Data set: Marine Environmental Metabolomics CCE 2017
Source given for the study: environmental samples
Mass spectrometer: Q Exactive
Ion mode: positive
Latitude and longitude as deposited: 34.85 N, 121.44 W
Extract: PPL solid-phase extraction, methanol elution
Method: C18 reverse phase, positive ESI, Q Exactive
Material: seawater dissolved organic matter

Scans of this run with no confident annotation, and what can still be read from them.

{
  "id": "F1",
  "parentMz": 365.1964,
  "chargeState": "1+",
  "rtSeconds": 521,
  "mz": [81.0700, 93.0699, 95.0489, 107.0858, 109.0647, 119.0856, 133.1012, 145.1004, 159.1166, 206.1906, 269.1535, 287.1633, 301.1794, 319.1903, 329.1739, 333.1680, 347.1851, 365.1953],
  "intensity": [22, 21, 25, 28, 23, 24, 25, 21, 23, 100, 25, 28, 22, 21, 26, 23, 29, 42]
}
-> By mass alone: 159.1166 C12H15+, 133.1012 C10H13+, 119.0856 C9H11+, 109.0647 C7H9O+, 107.0858 C8H11+, 95.0489 C6H7O+, 93.0699 C7H9+, 81.0700 C6H9+.

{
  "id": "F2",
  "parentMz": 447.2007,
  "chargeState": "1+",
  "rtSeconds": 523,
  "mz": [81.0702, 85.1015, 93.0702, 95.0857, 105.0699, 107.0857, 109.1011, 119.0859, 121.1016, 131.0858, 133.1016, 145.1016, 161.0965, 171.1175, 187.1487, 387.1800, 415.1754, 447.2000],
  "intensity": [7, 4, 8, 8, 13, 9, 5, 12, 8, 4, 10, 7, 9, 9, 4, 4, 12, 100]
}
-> By mass alone: 171.1175 C13H15+, 133.1016 C10H13+, 121.1016 C9H13+, 119.0859 C9H11+, 107.0857 C8H11+, 105.0699 C8H9+, 95.0857 C7H11+, 93.0702 C7H9+.

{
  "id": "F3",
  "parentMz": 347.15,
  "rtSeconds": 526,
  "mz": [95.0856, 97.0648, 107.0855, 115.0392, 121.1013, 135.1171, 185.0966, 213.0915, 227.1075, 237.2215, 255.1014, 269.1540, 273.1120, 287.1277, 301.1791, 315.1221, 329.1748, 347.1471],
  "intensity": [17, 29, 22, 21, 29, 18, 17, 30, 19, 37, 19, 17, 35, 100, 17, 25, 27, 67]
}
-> By mass alone: 135.1171 C10H15+, 121.1013 C9H13+, 115.0392 C5H7O3+, 107.0855 C8H11+, 97.0648 C6H9O+, 95.0856 C7H11+.

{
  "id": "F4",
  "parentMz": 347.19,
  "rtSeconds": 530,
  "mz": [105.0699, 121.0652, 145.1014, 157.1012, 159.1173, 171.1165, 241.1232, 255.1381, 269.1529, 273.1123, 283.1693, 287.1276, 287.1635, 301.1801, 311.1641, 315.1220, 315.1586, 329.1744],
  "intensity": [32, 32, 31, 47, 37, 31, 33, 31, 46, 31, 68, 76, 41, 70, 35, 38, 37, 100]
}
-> By mass alone: 171.1165 C13H15+, 159.1173 C12H15+, 121.0652 C8H9O+, 105.0699 C8H9+.

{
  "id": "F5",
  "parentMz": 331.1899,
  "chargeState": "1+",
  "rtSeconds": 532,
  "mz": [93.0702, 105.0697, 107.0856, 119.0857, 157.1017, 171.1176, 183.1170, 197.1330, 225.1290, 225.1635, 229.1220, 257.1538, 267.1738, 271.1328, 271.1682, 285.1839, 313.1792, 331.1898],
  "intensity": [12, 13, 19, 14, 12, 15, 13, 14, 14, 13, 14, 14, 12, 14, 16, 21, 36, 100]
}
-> By mass alone: 171.1176 C13H15+, 119.0857 C9H11+, 107.0856 C8H11+, 105.0697 C8H9+, 93.0702 C7H9+.

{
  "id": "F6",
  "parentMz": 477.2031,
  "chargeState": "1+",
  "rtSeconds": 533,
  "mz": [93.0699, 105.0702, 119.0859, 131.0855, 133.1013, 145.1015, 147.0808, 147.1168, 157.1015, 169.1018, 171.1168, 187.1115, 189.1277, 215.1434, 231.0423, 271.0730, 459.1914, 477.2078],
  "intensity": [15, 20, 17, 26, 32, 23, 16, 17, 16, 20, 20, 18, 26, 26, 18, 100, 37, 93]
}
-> By mass alone: 171.1168 C13H15+, 169.1018 C13H13+, 147.1168 C11H15+, 133.1013 C10H13+, 131.0855 C10H11+, 119.0859 C9H11+, 105.0702 C8H9+, 93.0699 C7H9+.

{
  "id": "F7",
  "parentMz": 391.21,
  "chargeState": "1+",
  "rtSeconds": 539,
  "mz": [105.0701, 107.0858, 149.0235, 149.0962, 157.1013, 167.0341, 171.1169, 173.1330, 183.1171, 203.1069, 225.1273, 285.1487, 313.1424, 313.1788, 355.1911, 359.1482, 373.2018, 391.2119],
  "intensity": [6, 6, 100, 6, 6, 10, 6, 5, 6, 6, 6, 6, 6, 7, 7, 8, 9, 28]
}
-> By mass alone: 173.1330 C13H17+, 171.1169 C13H15+, 149.0962 C10H13O+, 107.0858 C8H11+, 105.0701 C8H9+.

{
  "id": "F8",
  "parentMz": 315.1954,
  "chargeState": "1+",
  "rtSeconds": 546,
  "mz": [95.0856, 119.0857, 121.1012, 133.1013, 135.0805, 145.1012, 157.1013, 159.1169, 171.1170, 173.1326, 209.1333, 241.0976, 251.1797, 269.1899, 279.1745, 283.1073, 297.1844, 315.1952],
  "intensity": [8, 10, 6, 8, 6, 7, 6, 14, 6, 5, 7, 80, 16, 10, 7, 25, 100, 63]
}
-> By mass alone: 173.1326 C13H17+, 171.1170 C13H15+, 159.1169 C12H15+, 135.0805 C9H11O+, 133.1013 C10H13+, 121.1012 C9H13+, 119.0857 C9H11+, 95.0856 C7H11+.

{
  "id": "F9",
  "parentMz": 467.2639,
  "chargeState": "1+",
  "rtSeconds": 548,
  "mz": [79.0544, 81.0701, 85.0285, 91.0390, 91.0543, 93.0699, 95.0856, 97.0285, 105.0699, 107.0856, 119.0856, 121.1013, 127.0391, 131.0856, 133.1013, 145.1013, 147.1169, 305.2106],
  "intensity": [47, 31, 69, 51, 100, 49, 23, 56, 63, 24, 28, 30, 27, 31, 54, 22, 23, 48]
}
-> By mass alone: 133.1013 C10H13+, 105.0699 C8H9+, 97.0285 C5H5O2+, 93.0699 C7H9+, 91.0543 C7H7+, 91.0390 C3H7O3+, 85.0285 C4H5O2+, 79.0544 C6H7+.

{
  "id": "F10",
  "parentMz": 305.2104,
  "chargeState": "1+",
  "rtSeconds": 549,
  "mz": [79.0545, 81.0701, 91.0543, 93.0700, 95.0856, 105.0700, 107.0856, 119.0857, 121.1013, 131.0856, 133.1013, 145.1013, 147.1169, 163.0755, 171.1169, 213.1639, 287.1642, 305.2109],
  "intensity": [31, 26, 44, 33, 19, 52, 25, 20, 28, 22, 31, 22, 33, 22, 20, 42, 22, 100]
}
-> By mass alone: 147.1169 C11H15+, 133.1013 C10H13+, 121.1013 C9H13+, 105.0700 C8H9+, 93.0700 C7H9+, 91.0543 C7H7+, 81.0701 C6H9+, 79.0545 C6H7+.

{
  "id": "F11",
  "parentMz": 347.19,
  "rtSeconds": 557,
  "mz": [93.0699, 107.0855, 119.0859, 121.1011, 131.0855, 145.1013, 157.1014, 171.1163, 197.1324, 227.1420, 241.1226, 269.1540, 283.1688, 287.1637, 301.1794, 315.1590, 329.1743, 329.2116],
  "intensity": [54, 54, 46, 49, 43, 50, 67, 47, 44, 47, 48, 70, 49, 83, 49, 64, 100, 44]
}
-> Reads as calcium adduct ion (CaC16H34NO2Cl+). (p = 0.62)

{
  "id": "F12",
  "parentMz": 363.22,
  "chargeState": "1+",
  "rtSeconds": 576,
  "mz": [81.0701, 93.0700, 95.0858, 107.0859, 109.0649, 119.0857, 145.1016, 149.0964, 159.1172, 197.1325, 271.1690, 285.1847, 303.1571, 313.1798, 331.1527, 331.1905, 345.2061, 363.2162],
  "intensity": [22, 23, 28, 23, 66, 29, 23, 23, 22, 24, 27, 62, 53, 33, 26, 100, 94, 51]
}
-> By mass alone: 159.1172 C12H15+, 149.0964 C10H13O+, 119.0857 C9H11+, 109.0649 C7H9O+, 107.0859 C8H11+, 95.0858 C7H11+, 93.0700 C7H9+, 81.0701 C6H9+.

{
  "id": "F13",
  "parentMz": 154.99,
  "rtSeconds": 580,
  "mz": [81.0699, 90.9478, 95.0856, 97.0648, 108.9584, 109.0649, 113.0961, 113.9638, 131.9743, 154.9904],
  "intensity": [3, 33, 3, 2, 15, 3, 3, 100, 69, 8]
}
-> Reads as iron adduct ion (FeC4H7N2O+). (p = 0.92)

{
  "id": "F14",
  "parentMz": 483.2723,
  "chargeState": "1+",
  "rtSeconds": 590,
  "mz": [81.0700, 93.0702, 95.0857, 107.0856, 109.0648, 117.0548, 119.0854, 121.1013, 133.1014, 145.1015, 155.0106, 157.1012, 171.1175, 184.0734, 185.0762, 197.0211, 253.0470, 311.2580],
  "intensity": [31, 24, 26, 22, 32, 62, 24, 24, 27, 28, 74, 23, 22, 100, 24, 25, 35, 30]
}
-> By mass alone: 133.1014 C10H13+, 121.1013 C9H13+, 119.0854 C9H11+, 117.0548 C5H9O3+, 109.0648 C7H9O+, 95.0857 C7H11+, 93.0702 C7H9+, 81.0700 C6H9+.

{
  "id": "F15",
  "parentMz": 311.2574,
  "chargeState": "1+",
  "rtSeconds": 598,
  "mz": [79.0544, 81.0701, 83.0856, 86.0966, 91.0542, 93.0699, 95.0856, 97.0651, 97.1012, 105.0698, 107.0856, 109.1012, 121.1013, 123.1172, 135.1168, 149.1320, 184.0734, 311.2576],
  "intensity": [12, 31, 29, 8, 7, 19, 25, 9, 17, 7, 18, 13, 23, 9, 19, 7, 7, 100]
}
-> By mass alone: 135.1168 C10H15+, 121.1013 C9H13+, 107.0856 C8H11+, 97.1012 C7H13+, 95.0856 C7H11+, 93.0699 C7H9+, 83.0856 C6H11+, 81.0701 C6H9+.

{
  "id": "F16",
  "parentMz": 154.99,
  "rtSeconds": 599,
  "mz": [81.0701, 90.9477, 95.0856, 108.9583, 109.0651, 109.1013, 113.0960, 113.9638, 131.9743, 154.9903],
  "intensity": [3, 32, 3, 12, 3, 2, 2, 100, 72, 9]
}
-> Reads as iron adduct ion (FeC4H7N2O+). (p = 0.92)

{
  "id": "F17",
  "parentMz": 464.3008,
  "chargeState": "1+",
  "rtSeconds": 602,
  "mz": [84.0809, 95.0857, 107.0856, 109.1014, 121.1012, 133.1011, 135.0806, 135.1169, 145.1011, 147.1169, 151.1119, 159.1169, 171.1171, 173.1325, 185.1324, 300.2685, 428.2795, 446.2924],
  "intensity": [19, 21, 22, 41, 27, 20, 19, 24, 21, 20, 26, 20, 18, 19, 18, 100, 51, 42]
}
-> By mass alone: 159.1169 C12H15+, 151.1119 C10H15O+, 147.1169 C11H15+, 135.1169 C10H15+, 121.1012 C9H13+, 109.1014 C8H13+, 107.0856 C8H11+, 95.0857 C7H11+.

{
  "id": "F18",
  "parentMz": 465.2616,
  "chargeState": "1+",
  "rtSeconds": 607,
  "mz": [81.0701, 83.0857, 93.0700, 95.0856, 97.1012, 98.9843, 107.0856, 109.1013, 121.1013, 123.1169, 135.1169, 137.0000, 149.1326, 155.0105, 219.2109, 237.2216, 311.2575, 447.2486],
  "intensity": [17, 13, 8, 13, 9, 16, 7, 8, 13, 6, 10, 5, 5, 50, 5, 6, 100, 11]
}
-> By mass alone: 135.1169 C10H15+, 121.1013 C9H13+, 109.1013 C8H13+, 97.1012 C7H13+, 95.0856 C7H11+, 93.0700 C7H9+, 83.0857 C6H11+, 81.0701 C6H9+.

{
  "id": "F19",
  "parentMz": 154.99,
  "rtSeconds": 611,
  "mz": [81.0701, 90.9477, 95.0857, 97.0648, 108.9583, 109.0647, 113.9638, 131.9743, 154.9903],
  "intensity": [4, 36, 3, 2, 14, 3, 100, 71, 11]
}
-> Reads as iron adduct ion (FeC4H7N2O+). (p = 0.92)

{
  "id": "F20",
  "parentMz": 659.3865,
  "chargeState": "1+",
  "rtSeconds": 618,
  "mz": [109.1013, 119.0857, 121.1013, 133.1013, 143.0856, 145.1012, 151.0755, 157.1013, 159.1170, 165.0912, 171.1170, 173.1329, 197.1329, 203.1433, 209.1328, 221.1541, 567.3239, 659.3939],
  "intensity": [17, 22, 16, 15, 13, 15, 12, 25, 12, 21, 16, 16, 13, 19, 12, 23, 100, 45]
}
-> By mass alone: 173.1329 C13H17+, 171.1170 C13H15+, 159.1170 C12H15+, 143.0856 C11H11+, 133.1013 C10H13+, 121.1013 C9H13+, 119.0857 C9H11+, 109.1013 C8H13+.

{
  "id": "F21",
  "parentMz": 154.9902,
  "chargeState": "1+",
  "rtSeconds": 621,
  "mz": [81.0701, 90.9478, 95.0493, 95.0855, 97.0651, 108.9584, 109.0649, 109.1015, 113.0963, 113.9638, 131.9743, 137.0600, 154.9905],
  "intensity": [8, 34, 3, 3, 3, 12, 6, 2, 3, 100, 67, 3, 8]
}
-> Reads as iron adduct ion (FeC4H7N2O+). (p = 0.92)

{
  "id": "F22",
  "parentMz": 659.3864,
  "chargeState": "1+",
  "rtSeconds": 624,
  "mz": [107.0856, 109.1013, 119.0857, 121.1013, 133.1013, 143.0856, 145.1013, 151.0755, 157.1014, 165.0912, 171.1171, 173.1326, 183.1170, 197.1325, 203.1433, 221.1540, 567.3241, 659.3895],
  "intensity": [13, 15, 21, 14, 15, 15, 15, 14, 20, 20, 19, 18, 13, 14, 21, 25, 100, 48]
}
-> By mass alone: 173.1326 C13H17+, 171.1171 C13H15+, 143.0856 C11H11+, 133.1013 C10H13+, 121.1013 C9H13+, 119.0857 C9H11+, 109.1013 C8H13+, 107.0856 C8H11+.

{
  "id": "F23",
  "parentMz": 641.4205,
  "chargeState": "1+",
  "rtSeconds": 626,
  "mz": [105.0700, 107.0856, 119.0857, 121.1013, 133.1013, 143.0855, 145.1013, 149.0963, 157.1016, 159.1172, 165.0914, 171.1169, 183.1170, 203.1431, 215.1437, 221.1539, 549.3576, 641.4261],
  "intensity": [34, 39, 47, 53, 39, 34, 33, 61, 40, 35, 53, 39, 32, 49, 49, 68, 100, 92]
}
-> By mass alone: 171.1169 C13H15+, 165.0914 C10H13O2+, 159.1172 C12H15+, 149.0963 C10H13O+, 133.1013 C10H13+, 121.1013 C9H13+, 119.0857 C9H11+, 107.0856 C8H11+.

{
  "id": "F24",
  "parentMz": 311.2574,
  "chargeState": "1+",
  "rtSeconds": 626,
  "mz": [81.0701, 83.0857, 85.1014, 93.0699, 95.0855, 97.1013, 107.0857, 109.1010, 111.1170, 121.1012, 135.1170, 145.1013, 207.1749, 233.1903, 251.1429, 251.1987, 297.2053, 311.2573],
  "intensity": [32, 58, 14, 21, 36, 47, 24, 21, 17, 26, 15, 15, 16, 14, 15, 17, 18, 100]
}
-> By mass alone: 121.1012 C9H13+, 109.1010 C8H13+, 107.0857 C8H11+, 97.1013 C7H13+, 95.0855 C7H11+, 93.0699 C7H9+, 83.0857 C6H11+, 81.0701 C6H9+.

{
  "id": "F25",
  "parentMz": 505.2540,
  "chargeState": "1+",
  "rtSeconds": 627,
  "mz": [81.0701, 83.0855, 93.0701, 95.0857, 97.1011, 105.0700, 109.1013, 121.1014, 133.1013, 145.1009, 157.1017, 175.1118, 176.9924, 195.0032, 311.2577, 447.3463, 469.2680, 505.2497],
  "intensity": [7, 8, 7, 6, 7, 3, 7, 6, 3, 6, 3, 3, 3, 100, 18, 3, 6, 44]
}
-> By mass alone: 121.1014 C9H13+, 109.1013 C8H13+, 97.1011 C7H13+, 95.0857 C7H11+, 93.0701 C7H9+, 83.0855 C6H11+, 81.0701 C6H9+.
